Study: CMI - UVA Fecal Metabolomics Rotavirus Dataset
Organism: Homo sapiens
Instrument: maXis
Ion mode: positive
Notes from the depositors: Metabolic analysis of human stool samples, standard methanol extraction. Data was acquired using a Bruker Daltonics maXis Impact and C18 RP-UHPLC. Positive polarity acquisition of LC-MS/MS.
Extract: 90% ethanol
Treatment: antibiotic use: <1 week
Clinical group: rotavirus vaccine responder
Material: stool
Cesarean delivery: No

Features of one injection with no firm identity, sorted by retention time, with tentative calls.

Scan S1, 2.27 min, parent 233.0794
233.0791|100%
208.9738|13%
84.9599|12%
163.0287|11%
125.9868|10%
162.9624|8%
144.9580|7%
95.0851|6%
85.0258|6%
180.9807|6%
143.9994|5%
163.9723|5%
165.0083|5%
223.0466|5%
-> Best ion formula, uncertain: C11H14NaO4+. This ion alone may not settle the call.

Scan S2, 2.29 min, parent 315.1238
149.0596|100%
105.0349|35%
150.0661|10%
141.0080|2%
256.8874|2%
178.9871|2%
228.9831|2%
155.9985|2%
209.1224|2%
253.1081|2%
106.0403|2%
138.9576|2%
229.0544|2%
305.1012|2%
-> [M+H]+ of C18H18O5, probably Diethylene glycol dibenzoate, O=C(OCCOCCOC(=O)c1ccccc1)c1ccccc1. A better scan would help confirm this. (p = 0.87).
Peaks:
149.0596 C9H9O2+ (*CCOC(=O)c1ccccc1)
Possible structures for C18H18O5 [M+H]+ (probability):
0.87 Diethylene glycol dibenzoate, O=C(OCCOCCOC(=O)c1ccccc1)c1ccccc1
0.13 something else

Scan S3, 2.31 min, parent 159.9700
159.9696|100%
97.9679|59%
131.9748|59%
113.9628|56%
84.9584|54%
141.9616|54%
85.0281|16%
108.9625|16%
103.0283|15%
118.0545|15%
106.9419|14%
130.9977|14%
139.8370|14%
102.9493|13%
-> Likely inorganic or metal-containing ion. (p = 0.65)

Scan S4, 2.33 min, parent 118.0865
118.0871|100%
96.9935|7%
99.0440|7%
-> Composition C5H12NO2+; not identified further. A better scan would help confirm this.

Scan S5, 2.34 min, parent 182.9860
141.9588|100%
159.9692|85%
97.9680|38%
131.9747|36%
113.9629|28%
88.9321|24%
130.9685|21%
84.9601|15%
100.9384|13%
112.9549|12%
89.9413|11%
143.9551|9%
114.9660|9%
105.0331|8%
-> Likely inorganic or metal-containing ion. (p = 0.65)

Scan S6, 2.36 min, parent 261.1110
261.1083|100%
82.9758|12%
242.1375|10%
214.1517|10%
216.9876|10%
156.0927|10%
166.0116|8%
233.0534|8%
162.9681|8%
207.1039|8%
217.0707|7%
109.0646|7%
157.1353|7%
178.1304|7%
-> Composition C13H18NaO4+; not identified further. This ion alone may not settle the call.

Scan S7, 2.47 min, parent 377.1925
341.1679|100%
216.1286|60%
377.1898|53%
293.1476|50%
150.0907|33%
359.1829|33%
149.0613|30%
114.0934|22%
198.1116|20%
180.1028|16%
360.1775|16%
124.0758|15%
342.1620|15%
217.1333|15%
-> Losses from the precursor: H2O to 359.1829.

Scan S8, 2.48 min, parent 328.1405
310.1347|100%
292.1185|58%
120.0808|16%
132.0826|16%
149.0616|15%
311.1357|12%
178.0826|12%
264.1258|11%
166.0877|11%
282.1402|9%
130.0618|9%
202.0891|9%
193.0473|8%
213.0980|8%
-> Ion C15H22NO7+, likely [M+H]+ of C15H21NO7; structure open.

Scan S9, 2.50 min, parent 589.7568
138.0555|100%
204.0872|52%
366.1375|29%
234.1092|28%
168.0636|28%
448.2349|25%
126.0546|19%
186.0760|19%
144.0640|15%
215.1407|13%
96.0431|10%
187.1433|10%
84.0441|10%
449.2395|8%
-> Low-mass fragments fit 138.0555 C7H8NO2+, 84.0441 C4H6NO+.

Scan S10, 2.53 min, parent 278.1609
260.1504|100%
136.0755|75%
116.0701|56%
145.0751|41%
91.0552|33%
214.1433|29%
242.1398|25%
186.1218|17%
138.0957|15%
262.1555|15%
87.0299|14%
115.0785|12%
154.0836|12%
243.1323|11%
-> Ion C12H24NO6+, likely [M+H]+ of C12H23NO6; structure open. A better scan would help confirm this. (p = 0.92).
Peaks:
260.1504 C12H22NO5+ loss of H2O
242.1398 C12H20NO4+ loss of 2 H2O
214.1433 C11H20NO3+ loss of CH2O2 + H2O
136.0755 C8H10NO+ loss of C4H14O5
116.0701 C5H10NO2+ loss of C7H14O4
91.0552 C7H7+ loss of C5H17NO6

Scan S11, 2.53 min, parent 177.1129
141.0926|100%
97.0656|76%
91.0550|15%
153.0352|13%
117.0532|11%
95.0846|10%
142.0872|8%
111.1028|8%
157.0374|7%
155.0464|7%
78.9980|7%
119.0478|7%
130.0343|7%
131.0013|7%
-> Ion C8H17O4+, likely [M+H]+ of C8H16O4; structure open.

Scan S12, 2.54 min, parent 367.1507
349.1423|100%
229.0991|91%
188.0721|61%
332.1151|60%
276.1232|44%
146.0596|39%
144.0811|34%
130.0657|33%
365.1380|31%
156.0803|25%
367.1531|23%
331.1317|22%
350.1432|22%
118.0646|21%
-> Composition C17H23N2O7+; not identified further.

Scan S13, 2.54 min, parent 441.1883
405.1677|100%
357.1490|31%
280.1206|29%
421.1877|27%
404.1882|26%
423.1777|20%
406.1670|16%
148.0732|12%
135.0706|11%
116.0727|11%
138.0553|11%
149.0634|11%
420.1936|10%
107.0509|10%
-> Ion C20H29N2O9+, likely [M+H]+ of C20H28N2O9; structure open. Class: Carboxylic acids and derivatives. A better scan would help confirm this. (p = 0.89).
Peaks:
423.1777 C20H27N2O8+ loss of H2O
405.1677 C20H25N2O7+ loss of 2 H2O
280.1206 C17H16N2O2+•
138.0553 C7H8NO2+
Possible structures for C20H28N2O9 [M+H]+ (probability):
0.06 O=C(CNC(Cc1ccc(O)cc1)C(=O)N1CCCC1C(=O)O)C(O)C(O)C(O)CO (in silico)
0.05 O=C(O)C1CCCN1C(=O)C(Cc1ccc(O)cc1)NCC1(O)OC(CO)C(O)C1O (in silico)
0.89 something else

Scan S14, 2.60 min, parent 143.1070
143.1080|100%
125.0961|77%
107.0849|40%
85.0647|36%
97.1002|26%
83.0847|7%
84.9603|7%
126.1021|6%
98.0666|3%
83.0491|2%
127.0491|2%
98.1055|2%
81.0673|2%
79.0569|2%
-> Composition C8H15O2+; not identified further. A better scan would help confirm this. (p = 0.98).
Peaks:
143.1080 C8H15O2+ (precursor)
125.0961 C8H13O+ loss of H2O
107.0849 C8H11+ loss of 2 H2O
85.0647 C5H9O+ loss of C3H6O
83.0847 C6H11+ loss of C2H4O2

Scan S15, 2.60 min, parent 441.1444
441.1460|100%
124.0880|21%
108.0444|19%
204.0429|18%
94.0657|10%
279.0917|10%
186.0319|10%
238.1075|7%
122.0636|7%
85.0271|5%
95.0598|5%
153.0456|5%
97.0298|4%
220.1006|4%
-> [M+H]+ of C18H24N4O7S; best candidate, uncertain: Cc1cc(C)nc(NS(=O)(=O)c2ccc(NC3OC(CO)C(O)C(O)C3O)cc2)n1. Class: Benzene and substituted derivatives. (p = 0.67).
Peaks:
441.1460 C18H25N4O7S+ (precursor)
279.0917 C12H15N4O2S+ loss of C6H10O5
238.1075 C12H16NO4+
220.1006 C9H18NO3S+
186.0319 C11H6O3+•
124.0880 C6H10N3+
122.0636 C4H12NOS+
108.0444 C6H6NO+
95.0598 C5H7N2+
94.0657 C6H8N+
Possible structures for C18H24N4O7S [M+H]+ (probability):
0.67 Cc1cc(C)nc(NS(=O)(=O)c2ccc(NC3OC(CO)C(O)C(O)C3O)cc2)n1
0.33 something else

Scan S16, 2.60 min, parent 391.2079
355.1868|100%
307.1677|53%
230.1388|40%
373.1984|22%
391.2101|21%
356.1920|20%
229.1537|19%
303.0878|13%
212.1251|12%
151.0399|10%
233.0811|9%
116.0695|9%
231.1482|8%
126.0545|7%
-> Ion C17H31N2O8+, likely [M+H]+ of C17H30N2O8; structure open. Class: Carboxylic acids and derivatives. (p = 0.89).
Peaks:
391.2101 C17H31N2O8+ (precursor)
373.1984 C17H29N2O7+ loss of H2O
355.1868 C17H27N2O6+ loss of 2 H2O
231.1482 C14H19N2O+ loss of C3H12O7
230.1388 C11H20NO4+ loss of C6H11NO4
229.1537 C11H21N2O3+ loss of C6H10O5
151.0399 C8H7O3+
126.0545 C6H8NO2+
Possible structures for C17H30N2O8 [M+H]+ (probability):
0.17 CC(C)CC(NCC(=O)C(O)C(O)C(O)CO)C(=O)N1CCCC1C(=O)O (in silico)
0.03 CCC(C)C(NCC(=O)C(O)C(O)C(O)CO)C(=O)N1CCCC1C(=O)O (in silico)
0.80 something else

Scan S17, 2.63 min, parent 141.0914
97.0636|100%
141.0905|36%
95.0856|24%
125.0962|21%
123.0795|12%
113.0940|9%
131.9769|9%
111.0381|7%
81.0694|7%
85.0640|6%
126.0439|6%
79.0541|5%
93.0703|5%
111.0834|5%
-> Composition C8H13O2+; not identified further. A better scan would help confirm this.

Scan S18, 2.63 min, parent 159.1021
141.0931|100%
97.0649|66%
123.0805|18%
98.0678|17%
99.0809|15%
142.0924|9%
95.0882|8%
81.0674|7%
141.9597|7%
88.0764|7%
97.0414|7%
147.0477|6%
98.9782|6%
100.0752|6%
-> Composition C8H15O3+; not identified further. A better scan would help confirm this.

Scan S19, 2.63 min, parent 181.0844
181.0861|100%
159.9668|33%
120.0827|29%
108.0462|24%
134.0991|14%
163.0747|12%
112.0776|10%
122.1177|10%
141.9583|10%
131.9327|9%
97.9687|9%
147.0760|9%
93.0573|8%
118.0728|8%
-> Losses from the precursor: H2O to 163.0747.

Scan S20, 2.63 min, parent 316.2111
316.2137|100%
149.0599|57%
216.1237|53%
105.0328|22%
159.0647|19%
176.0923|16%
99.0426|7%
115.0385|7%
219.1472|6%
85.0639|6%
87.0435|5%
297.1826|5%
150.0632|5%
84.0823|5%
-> [M+H]+ of C16H29NO5; a weak lead is COC(=O)CCC(=O)OCCN1C(C)(C)CC(O)CC1(C)C or something close to it. (p = 0.52).
Peaks:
316.2137 C16H30NO5+ (precursor)
216.1237 C10H18NO4+ loss of C6H12O
176.0923 C7H14NO4+ loss of C9H16O
159.0647 C7H11O4+ loss of C9H19NO
149.0599 C9H9O2+ loss of C7H21NO3
115.0385 C5H7O3+
105.0328 C7H5O+
87.0435 C4H7O2+
85.0639 C5H9O+
Possible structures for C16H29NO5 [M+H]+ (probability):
0.41 COC(=O)CCC(=O)OCCN1C(C)(C)CC(O)CC1(C)C
0.07 C=C(CC(=O)OC)OOCCN1C(C)(C)CC(O)CC1(C)C
0.05 COC(=O)CCC(=O)OCCN1C(C)(C)CCC(O)C1(C)C
0.47 something else

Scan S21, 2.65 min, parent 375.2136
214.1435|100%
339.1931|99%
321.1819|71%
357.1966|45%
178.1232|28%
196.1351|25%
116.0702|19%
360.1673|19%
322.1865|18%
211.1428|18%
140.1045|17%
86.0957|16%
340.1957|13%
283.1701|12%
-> Best ion formula, uncertain: C17H31N2O7+. May be an in-source fragment. (p = 0.82).
Peaks:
339.1931 C17H27N2O5+ loss of 2 H2O
321.1819 C17H25N2O4+ loss of 3 H2O
214.1435 C11H20NO3+ loss of C6H11NO4
178.1232 C11H16NO+ loss of C6H15NO6
116.0702 C5H10NO2+
86.0957 C5H12N+

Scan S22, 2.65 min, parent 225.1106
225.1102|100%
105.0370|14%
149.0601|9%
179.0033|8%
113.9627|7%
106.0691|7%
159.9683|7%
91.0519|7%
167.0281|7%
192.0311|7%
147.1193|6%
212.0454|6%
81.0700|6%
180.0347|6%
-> Best ion formula, uncertain: C10H18NaO4+. This ion alone may not settle the call.

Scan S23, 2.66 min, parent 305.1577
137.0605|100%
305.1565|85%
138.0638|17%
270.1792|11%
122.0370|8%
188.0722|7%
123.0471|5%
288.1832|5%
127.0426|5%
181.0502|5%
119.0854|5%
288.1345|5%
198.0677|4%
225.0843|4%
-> [M+Na]+ of C12H26O7, probably Hexaethylene glycol, OCCOCCOCCOCCOCCOCCO. This ion alone may not settle the call. (p = 0.79).
Peaks:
305.1565 C12H26NaO7+ (precursor)
137.0605 C8H9O2+ loss of C4H17NaO5
119.0854 C9H11+ loss of C3H15NaO7

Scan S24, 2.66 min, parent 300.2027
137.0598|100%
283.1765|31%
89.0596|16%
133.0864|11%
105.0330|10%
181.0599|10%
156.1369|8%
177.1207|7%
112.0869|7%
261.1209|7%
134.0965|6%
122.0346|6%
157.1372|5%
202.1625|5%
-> [M+NH4]+ of C12H26O7, probably Hexaethylene glycol, OCCOCCOCCOCCOCCOCCO. Class: Organooxygen compounds. A better scan would help confirm this. (p = 0.88).
Peaks:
283.1765 C12H27O7+ loss of NH3
137.0598 C8H9O2+ loss of C4H21NO5
133.0864 C6H13O3+ (*CCOCCOCCO)
105.0330 C7H5O+ loss of C5H25NO6
89.0596 C4H9O2+ (*CCOCCO)
Possible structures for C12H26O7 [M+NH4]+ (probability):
0.88 Hexaethylene glycol, OCCOCCOCCOCCOCCOCCO
0.12 something else

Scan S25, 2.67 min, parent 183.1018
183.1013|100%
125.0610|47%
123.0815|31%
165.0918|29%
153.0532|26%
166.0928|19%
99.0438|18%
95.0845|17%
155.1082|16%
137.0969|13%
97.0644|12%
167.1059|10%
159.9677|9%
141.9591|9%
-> Composition C10H15O3+; not identified further. A better scan would help confirm this.

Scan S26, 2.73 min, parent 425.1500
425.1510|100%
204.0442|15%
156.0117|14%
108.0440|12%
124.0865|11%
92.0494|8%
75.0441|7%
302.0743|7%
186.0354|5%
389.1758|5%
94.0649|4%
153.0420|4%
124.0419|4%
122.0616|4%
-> Ion C18H25N4O6S+, likely [M+H]+ of C18H24N4O6S; structure open. (p = 0.77).
Peaks:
425.1510 C18H25N4O6S+ (precursor)
186.0354 C8H10O3S+•
156.0117 C6H6NO2S+
153.0420 C7H7NO3+•
124.0865 C6H10N3+
108.0440 C6H6NO+
94.0649 C6H8N+
92.0494 C6H6N+
75.0441 C3H7O2+
Possible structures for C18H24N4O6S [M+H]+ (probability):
0.13 Cc1cc(C)nc(NS(=O)(=O)c2ccc(NC3OC(C)C(O)C(O)C3O)cc2)n1 (in silico)
0.87 something else

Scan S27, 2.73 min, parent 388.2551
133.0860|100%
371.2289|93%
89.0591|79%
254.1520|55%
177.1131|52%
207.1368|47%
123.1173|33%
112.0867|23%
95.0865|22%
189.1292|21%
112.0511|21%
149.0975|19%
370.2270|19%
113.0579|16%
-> [M+NH4]+ of C16H34O9, probably Octaethylene glycol, OCCOCCOCCOCCOCCOCCOCCOCCO. (p = 0.83).
Peaks:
371.2289 C16H35O9+ loss of NH3
254.1520 C14H22O4+•
177.1131 C8H17O4+ (*CCOCCOCCOCCO)
133.0860 C6H13O3+ (*CCOCCOCCO)
123.1173 C9H15+
95.0865 C7H11+
89.0591 C4H9O2+ (*CCOCCO)
Possible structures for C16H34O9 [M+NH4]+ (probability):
0.83 Octaethylene glycol, OCCOCCOCCOCCOCCOCCOCCOCCO
0.17 something else

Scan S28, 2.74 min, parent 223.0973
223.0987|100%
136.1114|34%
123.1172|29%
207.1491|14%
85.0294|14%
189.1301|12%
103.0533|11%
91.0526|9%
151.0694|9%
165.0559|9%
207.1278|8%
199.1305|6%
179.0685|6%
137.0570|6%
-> Low-mass fragments fit 136.1114 C9H14N+, 85.0294 C4H5O2+.

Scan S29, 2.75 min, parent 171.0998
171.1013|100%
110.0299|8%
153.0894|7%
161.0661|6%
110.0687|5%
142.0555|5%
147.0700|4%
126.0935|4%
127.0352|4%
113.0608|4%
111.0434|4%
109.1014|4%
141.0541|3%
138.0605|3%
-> Losses from the precursor: H2O to 153.0894. Low-mass fragments fit 113.0608 C6H9O2+, 109.1014 C8H13+.
